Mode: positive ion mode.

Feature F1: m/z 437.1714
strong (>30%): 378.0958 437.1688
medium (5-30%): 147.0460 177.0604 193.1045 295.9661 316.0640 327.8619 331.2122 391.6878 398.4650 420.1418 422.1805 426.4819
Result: Tentative composition C24H25N2O6+. A better scan would help confirm this. Observed at 3.2 min.

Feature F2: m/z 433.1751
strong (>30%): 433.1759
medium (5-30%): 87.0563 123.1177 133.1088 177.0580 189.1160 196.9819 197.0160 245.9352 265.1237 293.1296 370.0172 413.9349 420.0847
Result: Tentative composition C23H26N2NaO5+. This ion alone may not settle the call. Observed at 3.3 min.

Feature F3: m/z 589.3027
strong (>30%): 343.1655 [C19H23N2O4+] 344.1715 589.3020 [precursor]
medium (5-30%): 211.1221 [C14H15N2+] 345.1656 447.2926 [C30H39O3+] 464.2243 [C31H30NO3+] 465.2258 [C28H33O6+] 558.0154 587.2853
weak (<5%): 257.1308 [C20H17+] 343.2487 363.1690 538.9571
Result: [M+H]+ of C33H40N4O6; best candidate, uncertain: C=CC1=C(C)C(CC2=NC(=Cc3[nH]c(CC4NC(=O)C(C)=C4CC)c(C)c3CCC(=O)O)C(CCC(=O)O)=C2C)NC1=O. Observed at 3.6 min.
Ranked candidates for C33H40N4O6 [M+H]+: 53% C=CC1=C(C)C(CC2=NC(=Cc3[nH]c(CC4NC(=O)C(C)=C4CC)c(C)c3CCC(=O)O)C(CCC(=O)O)=C2C)NC1=O | 47% something else

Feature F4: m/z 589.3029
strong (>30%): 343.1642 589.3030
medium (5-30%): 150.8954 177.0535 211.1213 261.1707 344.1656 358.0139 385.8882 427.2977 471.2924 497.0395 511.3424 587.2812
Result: Tentative composition C33H41N4O6+. Observed at 3.6 min.
Ranked candidates for C33H40N4O6 [M+H]+: 38% C=CC1=C(C)C(CC2=NC(=Cc3[nH]c(CC4NC(=O)C(C)=C4CC)c(C)c3CCC(=O)O)C(CCC(=O)O)=C2C)NC1=O | 62% something else

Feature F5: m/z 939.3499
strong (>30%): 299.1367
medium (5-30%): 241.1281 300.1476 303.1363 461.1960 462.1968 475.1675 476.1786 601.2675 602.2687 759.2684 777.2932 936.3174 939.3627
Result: Tentative composition C45H55N4O18+. Observed at 3.8 min.

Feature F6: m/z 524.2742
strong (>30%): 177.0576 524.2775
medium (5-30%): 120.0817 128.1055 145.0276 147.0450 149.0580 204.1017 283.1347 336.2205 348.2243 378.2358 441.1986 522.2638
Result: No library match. No confident formula. By mass alone: 120.0817 C8H10N+. Observed at 2.9 min.

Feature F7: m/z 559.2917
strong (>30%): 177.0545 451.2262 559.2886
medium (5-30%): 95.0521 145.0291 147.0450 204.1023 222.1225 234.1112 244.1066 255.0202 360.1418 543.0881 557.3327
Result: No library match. No confident formula. Observed at 3.1 min.

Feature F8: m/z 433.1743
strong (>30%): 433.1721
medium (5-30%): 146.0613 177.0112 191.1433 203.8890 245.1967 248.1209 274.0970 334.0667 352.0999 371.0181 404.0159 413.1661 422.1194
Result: Tentative composition C23H26N2NaO5+. This ion alone may not settle the call. Observed at 3.4 min.

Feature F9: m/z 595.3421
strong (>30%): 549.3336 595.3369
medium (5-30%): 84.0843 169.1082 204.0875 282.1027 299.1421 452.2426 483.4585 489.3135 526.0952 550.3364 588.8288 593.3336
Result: Tentative composition C33H45N4O6+. What was isolated is the M+2 isotope of that ion. Observed at 3.7 min.

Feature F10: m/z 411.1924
strong (>30%): 177.0554 [C10H9O3+ feruloyl acylium] 235.1421 265.1560 [C14H21N2O3+] 411.1913 [precursor]
medium (5-30%): 145.0262 146.0310 147.0438 [C9H7O2+ coumaroyl acylium] 149.0613 178.0566 261.1212 266.1575
weak (<5%): 218.1159 [C13H16NO2+ (piece *CCCCNC(=O)C=Cc1ccc(O)cc1)] 219.1228 236.1488
Result: Likely COc1cc(C=CC(=O)NCCCCNC(=O)C=Cc2ccc(O)cc2)ccc1O (C23H26N2O5, [M+H]+). Observed at 3.4 min.
Ranked candidates for C23H26N2O5 [M+H]+: 70% COc1cc(C=CC(=O)NCCCCNC(=O)C=Cc2ccc(O)cc2)ccc1O | 4% Coumaroyl feruloylputrescine, COc1cc(C=CC(=O)N(CCCCN)C(=O)C=Cc2ccc(O)cc2)ccc1O | 26% something else

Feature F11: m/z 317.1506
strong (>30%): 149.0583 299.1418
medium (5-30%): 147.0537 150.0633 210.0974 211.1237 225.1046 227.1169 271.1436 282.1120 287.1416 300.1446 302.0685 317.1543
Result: Tentative composition C17H21N2O4+. A better scan would help confirm this. Observed at 3.7 min.

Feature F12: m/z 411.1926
strong (>30%): 177.0550 [C10H9O3+]
medium (5-30%): 147.0461 172.9409 220.0565 235.1447 [C13H19N2O2+] 265.1505 266.1583 281.0035 308.0483 344.9097 363.9642 373.2195 376.1447 409.0389
Result: C23H27N2O5+; most likely C23H26N2O5 as [M+H]+. No structure assigned. Observed at 3.3 min.
Ranked candidates for C23H26N2O5 [M+H]+: 25% COc1cc(C=CC(=O)NCCCCNC(=O)C=Cc2ccc(O)cc2)ccc1O | 7% Coumaroyl feruloylputrescine, COc1cc(C=CC(=O)N(CCCCN)C(=O)C=Cc2ccc(O)cc2)ccc1O | 68% something else

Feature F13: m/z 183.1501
strong (>30%): 156.1391 [C9H18NO+ loss of HCN] 183.1508 [precursor]
medium (5-30%): 128.0523 157.1419 159.9698 179.9906
weak (<5%): 85.0602 116.9732 117.9725 126.0752 154.0530 155.9801 161.0940 167.8974
Result: C10H19N2O+; most likely C10H18N2O as [M+H]+. No structure assigned. A better scan would help confirm this. Observed at 3.0 min.

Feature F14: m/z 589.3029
strong (>30%): 343.1662 [C19H23N2O4+] 589.2996 [precursor]
medium (5-30%): 211.1245 [C14H15N2+] 343.1199 344.1675 345.1759 [C14H25N4O6+] 464.2191 466.2390 [C31H32NO3+] 509.9192
weak (<5%): 143.0974 234.1177 465.2228 472.0518 481.2668 [C28H37N2O5+]
Result: C33H41N4O6+; most likely C33H40N4O6 as [M+H]+. No structure assigned. Class: Tetrapyrroles and derivatives. Observed at 3.6 min.
Ranked candidates for C33H40N4O6 [M+H]+: 43% C=CC1=C(C)C(CC2=NC(=Cc3[nH]c(CC4NC(=O)C(C)=C4CC)c(C)c3CCC(=O)O)C(CCC(=O)O)=C2C)NC1=O | 5% C=CC1=C(C)C(=O)NC1CC1=NC(=Cc2[nH]c(CC3NC(=O)C(CC)=C3C)c(C)c2CCC(=O)O)C(CCC(=O)O)=C1C | 52% something else

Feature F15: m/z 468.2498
strong (>30%): 147.0428 177.0558 [C10H9O3+] 468.2527 [precursor]
medium (5-30%): 145.0266 178.0592 204.1052 205.1145 234.1100 [C8H16N3O5+] 251.1381 [C13H19N2O3+] 292.2016 [C16H26N3O2+] 322.2089
weak (<5%): 119.0516 304.2114 466.2859
Result: C26H34N3O5+; most likely C26H33N3O5 as [M+H]+. No structure assigned. Observed at 2.8 min.
Ranked candidates for C26H33N3O5 [M+H]+: 19% COc1cc(C=CC(=O)NCCCCNCCCNC(=O)C=Cc2ccc(O)cc2)ccc1O | 8% COc1cc(C=CC(=O)NCCCNCCCCNC(=O)C=Cc2ccc(O)cc2)ccc1O | 5% COc1cc(C=CC(=O)N(CCCCN)CCCNC(=O)C=Cc2ccc(O)cc2)ccc1O | 4% COc1cc(C=CC(=O)N(CCCN)CCCCNC(=O)C=Cc2ccc(O)cc2)ccc1O | 64% something else

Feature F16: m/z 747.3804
strong (>30%): 355.2635 [C24H35O2+] 356.2704 373.2760 [C24H37O3+]
medium (5-30%): 159.1144 173.1341 213.1642 [C16H21+] 247.1734 357.2694 374.2853 375.2821 391.2839 [C24H39O4+] 392.2911 464.2551 634.9376
Result: C36H59O16+; most likely C36H58O16 as [M+H]+. No structure assigned. Class: Steroids and steroid derivatives. Observed at 3.9 min.

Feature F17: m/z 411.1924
strong (>30%): 147.0455 177.0549 [C10H9O3+] 265.1581 [C19H21O+] 411.1881 [precursor]
medium (5-30%): 89.1068 [C4H13N2+] 117.0325 [C8H5O+] 145.0281 [C9H5O2+] 148.0488 149.0575 235.1432 [C13H19N2O2+] 236.1471
weak (<5%): 178.0543 266.1568 333.9562
Result: [M+H]+ of C23H26N2O5; best candidate, uncertain: COc1cc(C=CC(=O)NCCCCNC(=O)C=Cc2ccc(O)cc2)ccc1O. Observed at 3.4 min.
Ranked candidates for C23H26N2O5 [M+H]+: 70% COc1cc(C=CC(=O)NCCCCNC(=O)C=Cc2ccc(O)cc2)ccc1O | 4% Coumaroyl feruloylputrescine, COc1cc(C=CC(=O)N(CCCCN)C(=O)C=Cc2ccc(O)cc2)ccc1O | 26% something else

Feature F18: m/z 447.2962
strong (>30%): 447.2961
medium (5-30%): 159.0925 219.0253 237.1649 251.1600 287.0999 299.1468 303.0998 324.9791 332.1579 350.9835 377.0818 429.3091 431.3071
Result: Tentative composition C21H44NaO8+. This ion alone may not settle the call. Observed at 3.9 min.

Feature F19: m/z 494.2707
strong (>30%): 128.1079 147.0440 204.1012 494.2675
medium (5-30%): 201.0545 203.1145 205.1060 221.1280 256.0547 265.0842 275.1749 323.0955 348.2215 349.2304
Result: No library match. No confident formula. By mass alone: 128.1079 C7H14NO+. Observed at 2.9 min.

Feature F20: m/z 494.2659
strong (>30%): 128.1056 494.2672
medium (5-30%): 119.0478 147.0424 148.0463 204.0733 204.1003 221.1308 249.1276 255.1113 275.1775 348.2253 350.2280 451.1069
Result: Tentative composition C28H36N3O5+. A better scan would help confirm this. Observed at 2.8 min.

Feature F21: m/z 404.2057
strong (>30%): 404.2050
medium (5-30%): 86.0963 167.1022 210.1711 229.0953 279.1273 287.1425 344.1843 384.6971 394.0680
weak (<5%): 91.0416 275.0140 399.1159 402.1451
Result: Tentative composition C20H31NNaO6+. A better scan would help confirm this. Observed at 3.3 min.

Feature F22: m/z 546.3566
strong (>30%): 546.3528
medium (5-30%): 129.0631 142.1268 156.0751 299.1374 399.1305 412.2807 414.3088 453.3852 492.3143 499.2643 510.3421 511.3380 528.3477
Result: Composition C30H48N3O6+; not identified further. A better scan would help confirm this. Observed at 3.7 min.

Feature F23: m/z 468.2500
strong (>30%): 177.0562 468.2490 [precursor]
medium (5-30%): 119.0492 [C8H7O+] 145.0286 [C9H5O2+] 147.0448 [C9H7O2+] 178.0620 204.1018 [C12H14NO2+] 234.1147 292.2023 [C16H26N3O2+] 293.2122 [C18H29O3+] 304.2086 [C22H26N+] 314.7894 322.2073 323.2128 [C21H27N2O+]
Result: [M+H]+ of C26H33N3O5; a weak lead is COc1cc(C=CC(=O)NCCCNCCCCNC(=O)C=Cc2ccc(O)cc2)ccc1O or something close to it. Observed at 2.9 min.
Ranked candidates for C26H33N3O5 [M+H]+: 33% COc1cc(C=CC(=O)NCCCNCCCCNC(=O)C=Cc2ccc(O)cc2)ccc1O | 10% COc1cc(C=CC(=O)NCCCCNCCCNC(=O)C=Cc2ccc(O)cc2)ccc1O | 8% COc1cc(C=CC(=O)NCCCN(CCCCN)C(=O)C=Cc2ccc(O)cc2)ccc1O | 8% COc1cc(C=CC(=O)N(CCCN)CCCCNC(=O)C=Cc2ccc(O)cc2)ccc1O | 5% COc1cc(C=CC(=O)N(CCCCN)CCCNC(=O)C=Cc2ccc(O)cc2)ccc1O | 36% something else

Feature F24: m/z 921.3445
strong (>30%): 297.1244 [C20H18NaO+] 583.2501 584.2557 921.3435 [precursor]
medium (5-30%): 283.6907 299.1380 444.2909 614.8466 677.9627 729.6309 745.2770 759.2923 819.9791 849.9636
Result: Tentative composition C42H58NaO21+. A better scan would help confirm this. Observed at 3.9 min.

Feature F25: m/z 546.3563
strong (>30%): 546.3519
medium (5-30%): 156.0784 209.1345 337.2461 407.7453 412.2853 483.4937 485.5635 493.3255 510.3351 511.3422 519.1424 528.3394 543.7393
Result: Composition C30H48N3O6+; not identified further. A better scan would help confirm this. Observed at 3.7 min.

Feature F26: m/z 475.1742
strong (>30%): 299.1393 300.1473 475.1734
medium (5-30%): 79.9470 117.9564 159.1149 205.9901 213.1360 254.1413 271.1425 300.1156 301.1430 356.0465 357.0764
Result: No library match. No confident formula. Losses from the precursor: C6H8O6 to 299.1393. Observed at 3.4 min.

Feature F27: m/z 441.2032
strong (>30%): 177.0559 [C10H9O3+]
medium (5-30%): 144.1060 145.0311 178.0635 213.0355 234.0798 265.1555 [C14H21N2O3+] 266.1542 [C18H20NO+] 326.9557 345.1106 393.1777 402.9073 427.4857 441.2083
Result: [M+H]+ of C24H28N2O6; probably Diferuloyl putrescine, COc1cc(C=CC(=O)NCCCCNC(=O)C=Cc2ccc(O)c(OC)c2)ccc1O or a near isomer. Class: Cinnamic acids and derivatives. Observed at 3.4 min.
Ranked candidates for C24H28N2O6 [M+H]+: 43% Diferuloyl putrescine, COc1cc(C=CC(=O)NCCCCNC(=O)C=Cc2ccc(O)c(OC)c2)ccc1O | 10% COc1ccc(C=CC(=O)NCCCCNC(=O)C=Cc2ccc(OC)c(O)c2)cc1O | 47% something else

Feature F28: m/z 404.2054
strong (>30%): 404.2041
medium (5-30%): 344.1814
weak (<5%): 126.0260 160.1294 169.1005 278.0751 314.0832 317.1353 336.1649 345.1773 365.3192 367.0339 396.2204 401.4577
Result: Tentative composition C20H31NNaO6+. A better scan would help confirm this. Observed at 3.3 min.

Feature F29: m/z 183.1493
strong (>30%): 156.1381 [C9H18NO+ loss of HCN]
medium (5-30%): 97.9689 113.9545 114.0536 140.1191 144.0037 145.0755 146.9842 153.9592 157.1382 159.9733 161.0974 176.9846 183.1476 [precursor]
Result: C10H19N2O+; most likely C10H18N2O as [M+H]+. No structure assigned. A better scan would help confirm this. Observed at 3.0 min.

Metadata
Sample origin: Homo sapiens
Mass spectrometer: impact
Method: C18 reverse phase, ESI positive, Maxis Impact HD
Time: day 6
Clinical group: healthy
Extract: ethanol-water (9:1)
Material: feces
Title: Malawi Legume Study
Accession: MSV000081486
